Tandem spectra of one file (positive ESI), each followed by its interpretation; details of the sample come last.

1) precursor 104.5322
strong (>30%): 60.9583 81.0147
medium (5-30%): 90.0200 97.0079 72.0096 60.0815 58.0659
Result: Unknown. Retention time: 3.8 min.

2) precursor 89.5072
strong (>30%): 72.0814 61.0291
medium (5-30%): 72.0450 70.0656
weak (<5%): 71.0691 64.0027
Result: Unknown. Retention time: 3.9 min.

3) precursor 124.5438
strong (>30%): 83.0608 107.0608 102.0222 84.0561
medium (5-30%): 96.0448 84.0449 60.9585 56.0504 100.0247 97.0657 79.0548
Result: No confident match or formula. Retention time: 3.9 min.

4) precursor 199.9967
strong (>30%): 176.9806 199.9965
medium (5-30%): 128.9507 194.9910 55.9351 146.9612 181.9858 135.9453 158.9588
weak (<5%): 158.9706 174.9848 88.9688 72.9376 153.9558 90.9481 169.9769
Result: Reads as inorganic or metal-containing ion. Confidence 0.80. Retention time: 3.9 min.

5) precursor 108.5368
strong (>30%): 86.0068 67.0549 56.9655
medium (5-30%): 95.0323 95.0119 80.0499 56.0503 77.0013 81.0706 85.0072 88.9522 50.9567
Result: Not annotated. Retention time: 3.9 min.

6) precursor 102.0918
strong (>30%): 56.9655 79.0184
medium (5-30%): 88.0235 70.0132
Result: Best ion formula, uncertain: C5H12NO+. Another ion of the same compound would help confirm this. Some main peaks are unassigned, so the spectrum may be mixed. Retention time: 3.8 min.

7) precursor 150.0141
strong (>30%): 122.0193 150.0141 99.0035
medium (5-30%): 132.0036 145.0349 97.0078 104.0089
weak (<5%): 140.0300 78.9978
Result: Mass differences fit H2O to 132.0036, CO to 122.0193. Retention time: 3.8 min.

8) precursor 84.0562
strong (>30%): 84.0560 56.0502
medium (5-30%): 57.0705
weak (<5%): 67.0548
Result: Ion C3H6N3+, likely [M+H]+ of C3H5N3; structure open. Retention time: 3.7 min.

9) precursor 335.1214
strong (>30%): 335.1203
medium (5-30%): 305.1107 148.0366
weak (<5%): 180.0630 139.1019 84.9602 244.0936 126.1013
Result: Tentative formulas, best first: C14H20N2NaO6+ (70% of fragment height). Mass differences fit CH2O to 305.1107. Retention time: 4.0 min.

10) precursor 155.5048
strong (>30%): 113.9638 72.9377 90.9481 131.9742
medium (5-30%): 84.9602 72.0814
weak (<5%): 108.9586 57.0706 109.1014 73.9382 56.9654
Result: Reads as inorganic or metal-containing ion. Confidence 0.80. Retention time: 3.8 min.

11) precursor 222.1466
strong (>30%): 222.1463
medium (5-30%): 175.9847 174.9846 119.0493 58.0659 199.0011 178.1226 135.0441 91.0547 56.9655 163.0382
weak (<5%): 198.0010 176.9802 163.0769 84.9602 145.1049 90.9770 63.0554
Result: Best ion formula, uncertain: C11H21NNaO2+. Retention time: 4.0 min.

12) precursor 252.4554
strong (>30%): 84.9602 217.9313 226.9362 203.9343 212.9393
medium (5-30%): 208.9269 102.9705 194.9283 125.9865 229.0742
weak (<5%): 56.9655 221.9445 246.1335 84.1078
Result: Reads as inorganic or metal-containing ion. Confidence 0.80. Retention time: 3.9 min.

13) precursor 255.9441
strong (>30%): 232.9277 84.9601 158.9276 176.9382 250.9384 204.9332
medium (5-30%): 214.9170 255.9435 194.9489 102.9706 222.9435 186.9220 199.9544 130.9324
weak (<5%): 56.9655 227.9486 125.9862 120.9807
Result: Reads as inorganic or metal-containing ion. Confidence 0.80. Retention time: 4.0 min.

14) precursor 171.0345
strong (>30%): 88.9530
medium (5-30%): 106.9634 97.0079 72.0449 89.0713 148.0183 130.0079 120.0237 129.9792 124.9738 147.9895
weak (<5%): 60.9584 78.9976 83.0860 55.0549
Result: Not annotated. Retention time: 3.7 min.

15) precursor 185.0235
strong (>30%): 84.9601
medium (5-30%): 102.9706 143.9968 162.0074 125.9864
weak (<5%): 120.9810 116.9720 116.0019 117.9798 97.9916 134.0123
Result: Likely calcium adduct ion: CaC5H9N2O3+. Confidence 0.93. Retention time: 3.9 min.

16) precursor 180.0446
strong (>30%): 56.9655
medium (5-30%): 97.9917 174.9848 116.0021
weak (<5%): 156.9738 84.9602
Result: Likely calcium adduct ion: CaC6H10N3O+. Confidence 0.59. Retention time: 3.9 min.

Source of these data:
MS platform: Q Exactive Plus
Run type: pooled QC
Method: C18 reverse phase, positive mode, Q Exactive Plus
Title: Universtiy of Oklahoma USA soils 2019
Tags: soil, citizen science
MassIVE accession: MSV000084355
